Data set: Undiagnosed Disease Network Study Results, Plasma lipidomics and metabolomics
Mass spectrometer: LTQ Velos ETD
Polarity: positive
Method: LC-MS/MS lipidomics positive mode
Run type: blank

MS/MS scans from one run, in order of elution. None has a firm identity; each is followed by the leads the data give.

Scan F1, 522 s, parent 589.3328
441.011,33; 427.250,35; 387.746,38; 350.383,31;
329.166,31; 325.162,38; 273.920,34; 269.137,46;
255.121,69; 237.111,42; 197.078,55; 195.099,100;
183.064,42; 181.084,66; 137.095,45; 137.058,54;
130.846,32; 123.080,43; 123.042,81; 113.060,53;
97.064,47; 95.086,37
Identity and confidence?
Ion formula probably C31H50NaO9+.
Candidates for C31H50O9 [M+Na]+, with the chance of each: Rebecsinib, CCC(OC)C(C)C1OC1C(O)C(C)C=CC=C(C)C1OC(=O)CC(O)CCC(C)(O)C(OC(C)=O)C=CC1C: 19%; something else: 81%
Fragment ions: m/z 95.086 C7H11+; m/z 97.064 C6H9O+; m/z 113.060 C6H9O2+; m/z 123.042 C5H8NaO2+; m/z 123.080 C8H11O+; m/z 137.058 C6H10NaO2+; m/z 181.084 C8H14NaO3+; m/z 183.064 C9H11O4+; m/z 195.099 C9H16NaO3+; m/z 197.078 C8H14NaO4+; m/z 237.111 C13H17O4+; m/z 255.121 C11H20NaO5+; m/z 269.137 C14H21O5+; m/z 325.162 C15H26NaO6+

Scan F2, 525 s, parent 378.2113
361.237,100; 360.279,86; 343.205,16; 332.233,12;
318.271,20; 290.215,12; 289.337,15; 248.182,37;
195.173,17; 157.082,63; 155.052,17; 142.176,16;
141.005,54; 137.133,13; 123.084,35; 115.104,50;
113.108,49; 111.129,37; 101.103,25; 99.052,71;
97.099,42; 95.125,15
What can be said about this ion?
Ion formula probably C17H32NO8+. This scan alone may not settle the call. Some main peaks are unassigned, so the spectrum may be mixed.

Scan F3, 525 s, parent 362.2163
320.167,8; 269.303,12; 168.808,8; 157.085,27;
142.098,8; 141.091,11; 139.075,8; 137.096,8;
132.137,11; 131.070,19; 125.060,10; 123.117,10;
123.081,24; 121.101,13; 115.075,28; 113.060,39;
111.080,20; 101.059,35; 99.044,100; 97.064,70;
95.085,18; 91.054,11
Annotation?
C17H32NO7+; most likely C17H28O7 as [M+NH4]+. No structure assigned.
Fragment ions: m/z 91.054 C7H7+; m/z 95.085 C7H11+; m/z 97.064 C6H9O+; m/z 99.044 C5H7O2+; m/z 101.059 C5H9O2+; m/z 111.080 C7H11O+; m/z 113.060 C6H9O2+; m/z 115.075 C6H11O2+; m/z 121.101 C9H13+; m/z 123.081 C8H11O+; m/z 123.117 C9H15+; m/z 125.060 C7H9O2+; m/z 131.070 C6H11O3+; m/z 137.096 C9H13O+; m/z 139.075 C8H11O2+; m/z 141.091 C8H13O2+; m/z 157.085 C8H13O3+

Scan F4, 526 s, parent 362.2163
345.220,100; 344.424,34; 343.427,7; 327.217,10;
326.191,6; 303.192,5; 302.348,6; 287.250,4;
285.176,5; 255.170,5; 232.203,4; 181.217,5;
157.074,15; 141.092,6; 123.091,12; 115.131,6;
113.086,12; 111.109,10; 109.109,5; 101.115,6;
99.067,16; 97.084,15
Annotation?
Ion formula C17H32NO7+; adduct and structure open. This scan alone may not settle the call. Some main peaks are unassigned, so the spectrum may be mixed.

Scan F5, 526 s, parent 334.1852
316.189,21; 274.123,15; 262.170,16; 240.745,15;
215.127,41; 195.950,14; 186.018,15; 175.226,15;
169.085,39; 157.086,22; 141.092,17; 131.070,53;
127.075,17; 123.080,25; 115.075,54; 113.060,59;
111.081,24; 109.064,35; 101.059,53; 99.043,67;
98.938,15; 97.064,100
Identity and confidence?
Ion formula probably C15H28NO7+. This spectrum alone may not be enough to confirm it.
Fragment ions: m/z 97.064 C6H9O+; m/z 99.043 C5H7O2+; m/z 101.059 C5H9O2+; m/z 109.064 C7H9O+; m/z 111.081 C7H11O+; m/z 113.060 C6H9O2+; m/z 115.075 C6H11O2+; m/z 123.080 C8H11O+; m/z 127.075 C7H11O2+; m/z 131.070 C6H11O3+; m/z 157.086 C8H13O3+; m/z 169.085 C9H13O3+; m/z 215.127 C11H19O4+

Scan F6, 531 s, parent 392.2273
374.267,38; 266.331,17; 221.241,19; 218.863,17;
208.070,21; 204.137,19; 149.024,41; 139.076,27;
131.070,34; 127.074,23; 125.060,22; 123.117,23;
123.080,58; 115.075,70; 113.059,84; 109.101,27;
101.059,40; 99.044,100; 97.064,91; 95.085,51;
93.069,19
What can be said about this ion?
Ion formula probably C18H34NO8+.
Fragment ions: m/z 93.069 C7H9+; m/z 95.085 C7H11+; m/z 97.064 C6H9O+; m/z 99.044 C5H7O2+; m/z 101.059 C5H9O2+; m/z 109.101 C8H13+; m/z 113.059 C6H9O2+; m/z 115.075 C6H11O2+; m/z 123.080 C8H11O+; m/z 123.117 C9H15+; m/z 125.060 C7H9O2+; m/z 127.074 C7H11O2+; m/z 131.070 C6H11O3+

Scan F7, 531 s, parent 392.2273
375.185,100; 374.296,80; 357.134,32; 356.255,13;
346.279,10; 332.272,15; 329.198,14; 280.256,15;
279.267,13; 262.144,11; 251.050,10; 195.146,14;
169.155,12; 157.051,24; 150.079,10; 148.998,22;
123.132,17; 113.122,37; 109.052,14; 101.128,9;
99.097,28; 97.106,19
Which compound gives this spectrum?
Ion formula probably C18H34NO8+. This scan alone may not settle the call. Some main peaks are unassigned, so the spectrum may be mixed.

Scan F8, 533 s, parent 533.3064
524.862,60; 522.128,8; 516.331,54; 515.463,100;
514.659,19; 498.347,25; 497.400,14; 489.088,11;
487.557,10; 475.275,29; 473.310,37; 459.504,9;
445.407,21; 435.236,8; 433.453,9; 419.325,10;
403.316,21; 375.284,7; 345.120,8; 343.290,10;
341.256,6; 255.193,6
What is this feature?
Ion formula probably C28H46NaO8+. This scan alone may not settle the call. Some main peaks are unassigned, so the spectrum may be mixed.

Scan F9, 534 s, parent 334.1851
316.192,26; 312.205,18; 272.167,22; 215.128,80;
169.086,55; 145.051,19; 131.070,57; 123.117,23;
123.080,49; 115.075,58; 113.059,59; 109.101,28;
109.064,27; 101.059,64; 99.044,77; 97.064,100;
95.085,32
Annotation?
Ion formula probably C15H28NO7+. This spectrum alone may not be enough to confirm it.
Fragment ions: m/z 95.085 C7H11+; m/z 97.064 C6H9O+; m/z 99.044 C5H7O2+; m/z 101.059 C5H9O2+; m/z 109.064 C7H9O+; m/z 109.101 C8H13+; m/z 113.059 C6H9O2+; m/z 115.075 C6H11O2+; m/z 123.080 C8H11O+; m/z 123.117 C9H15+; m/z 131.070 C6H11O3+; m/z 169.086 C9H13O3+; m/z 215.128 C11H19O4+

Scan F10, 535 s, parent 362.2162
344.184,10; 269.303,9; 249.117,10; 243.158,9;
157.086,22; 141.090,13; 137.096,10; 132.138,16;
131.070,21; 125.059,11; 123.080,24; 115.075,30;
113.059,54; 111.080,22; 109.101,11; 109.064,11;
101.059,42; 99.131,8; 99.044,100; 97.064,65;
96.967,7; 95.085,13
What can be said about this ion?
C17H32NO7+; most likely C17H28O7 as [M+NH4]+. No structure assigned.
Fragment ions: m/z 95.085 C7H11+; m/z 97.064 C6H9O+; m/z 99.044 C5H7O2+; m/z 101.059 C5H9O2+; m/z 109.064 C7H9O+; m/z 109.101 C8H13+; m/z 111.080 C7H11O+; m/z 113.059 C6H9O2+; m/z 115.075 C6H11O2+; m/z 123.080 C8H11O+; m/z 125.059 C7H9O2+; m/z 131.070 C6H11O3+; m/z 137.096 C9H13O+; m/z 141.090 C8H13O2+; m/z 157.086 C8H13O3+; m/z 243.158 C13H23O4+

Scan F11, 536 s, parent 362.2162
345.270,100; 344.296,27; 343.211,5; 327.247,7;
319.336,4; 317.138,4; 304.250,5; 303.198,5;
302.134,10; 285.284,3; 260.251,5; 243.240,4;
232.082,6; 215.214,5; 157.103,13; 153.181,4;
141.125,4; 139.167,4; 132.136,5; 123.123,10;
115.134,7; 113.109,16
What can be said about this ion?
Ion formula C17H32NO7+; adduct and structure open. This scan alone may not settle the call. Some main peaks are unassigned, so the spectrum may be mixed.

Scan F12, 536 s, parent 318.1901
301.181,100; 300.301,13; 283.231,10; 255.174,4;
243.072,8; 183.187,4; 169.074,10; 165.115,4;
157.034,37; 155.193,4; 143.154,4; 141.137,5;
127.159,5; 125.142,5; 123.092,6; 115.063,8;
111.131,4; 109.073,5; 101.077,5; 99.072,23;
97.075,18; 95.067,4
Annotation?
Ion formula C15H28NO6+; adduct and structure open. This scan alone may not settle the call. Some main peaks are unassigned, so the spectrum may be mixed.

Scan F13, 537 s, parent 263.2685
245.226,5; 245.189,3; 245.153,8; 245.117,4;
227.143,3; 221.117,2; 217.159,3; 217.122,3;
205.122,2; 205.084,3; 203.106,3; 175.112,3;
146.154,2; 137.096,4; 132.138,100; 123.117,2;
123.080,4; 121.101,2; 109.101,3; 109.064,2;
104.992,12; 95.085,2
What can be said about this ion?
Ion formula probably C14H35N2O2+.
Fragment ions: m/z 132.138 C7H18NO+

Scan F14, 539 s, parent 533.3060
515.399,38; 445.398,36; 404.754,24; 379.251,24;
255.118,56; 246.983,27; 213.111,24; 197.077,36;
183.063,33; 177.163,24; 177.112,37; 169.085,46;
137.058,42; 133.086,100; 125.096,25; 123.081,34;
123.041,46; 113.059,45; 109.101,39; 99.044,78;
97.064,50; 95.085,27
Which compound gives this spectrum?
Ion formula probably C28H46NaO8+. This scan alone may not settle the call.
Fragment ions: m/z 95.085 C7H11+; m/z 97.064 C6H9O+; m/z 99.044 C5H7O2+; m/z 109.101 C8H13+; m/z 113.059 C6H9O2+; m/z 123.041 C5H8NaO2+; m/z 123.081 C8H11O+; m/z 125.096 C8H13O+; m/z 137.058 C6H10NaO2+; m/z 169.085 C9H13O3+; m/z 177.163 C13H21+; m/z 183.063 C7H12NaO4+; m/z 197.077 C8H14NaO4+; m/z 213.111 C11H17O4+

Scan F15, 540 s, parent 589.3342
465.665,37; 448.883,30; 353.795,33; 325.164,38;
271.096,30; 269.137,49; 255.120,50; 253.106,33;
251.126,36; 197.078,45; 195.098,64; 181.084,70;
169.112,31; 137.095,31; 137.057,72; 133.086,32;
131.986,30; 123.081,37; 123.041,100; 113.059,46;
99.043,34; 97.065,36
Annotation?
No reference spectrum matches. Tentative formulas, best first: C31H50NaO9+ (83% of fragment height). Small ions: 133.086 C6H13O3+, 123.081 C8H11O+, 113.059 C6H9O2+, 97.065 C6H9O+. Possible markers: 133.086 (polyethylene glycol unit).
